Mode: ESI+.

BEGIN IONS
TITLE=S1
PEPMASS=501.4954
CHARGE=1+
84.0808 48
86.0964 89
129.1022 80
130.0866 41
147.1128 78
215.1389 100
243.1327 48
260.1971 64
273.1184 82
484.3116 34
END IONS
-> Small ions: 147.1128 C6H15N2O2+, 130.0866 C6H12NO2+, 129.1022 C6H13N2O+, 86.0964 C5H12N+, 84.0808 C5H10N+. Commonly read as 86.0964 (leucine or isoleucine immonium), 84.0808 (lysine or pipecolate immonium), though other structures fit. The spectrum may be mixed. Eluted at 4.8 min. Collision energy 32.

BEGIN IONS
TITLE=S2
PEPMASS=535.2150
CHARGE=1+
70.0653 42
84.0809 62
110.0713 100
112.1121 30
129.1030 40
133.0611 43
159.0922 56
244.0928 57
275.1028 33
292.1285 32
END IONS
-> Candidate ion formulas, none certain: C23H31N6O9+ (84% of fragment height). Small ions: 159.0922 C10H11N2+, 112.1121 C7H14N+, 110.0713 C5H8N3+, 84.0809 C5H10N+, 70.0653 C4H8N+. Commonly read as 159.0922 (tryptophan immonium), 110.0713 (histidine immonium), 84.0809 (lysine or pipecolate immonium), though other structures fit. The spectrum may be mixed. Eluted at 4.8 min. Collision energy 32.

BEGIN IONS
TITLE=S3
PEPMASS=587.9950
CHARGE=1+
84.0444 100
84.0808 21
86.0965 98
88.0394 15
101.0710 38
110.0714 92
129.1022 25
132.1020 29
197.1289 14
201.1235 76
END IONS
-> Small ions: 132.1020 C6H14NO2+, 129.1022 C6H13N2O+, 110.0714 C5H8N3+, 101.0710 C4H9N2O+, 88.0394 C3H6NO2+, 86.0965 C5H12N+, 84.0808 C5H10N+, 84.0444 C4H6NO+. Commonly read as 110.0714 (histidine immonium), 86.0965 (leucine or isoleucine immonium), 84.0808 (lysine or pipecolate immonium), though other structures fit. The spectrum may be mixed. Eluted at 4.8 min. Collision energy 32.

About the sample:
Species: Homo sapiens
Acquired on: Thermo Q Exactive HF-X Orbitrap
Preparation in this study: Seminal plasma (50 µL) extracted with methanol containing tryptophan-d5, dried, reconstituted in water-methanol; reversed-phase UPLC HSS T3 C18, Q Exactive HF-X Orbitrap.
Clinical group: normal semen quality
Material: seminal plasma
Birth outcome: Not-live birth
Sample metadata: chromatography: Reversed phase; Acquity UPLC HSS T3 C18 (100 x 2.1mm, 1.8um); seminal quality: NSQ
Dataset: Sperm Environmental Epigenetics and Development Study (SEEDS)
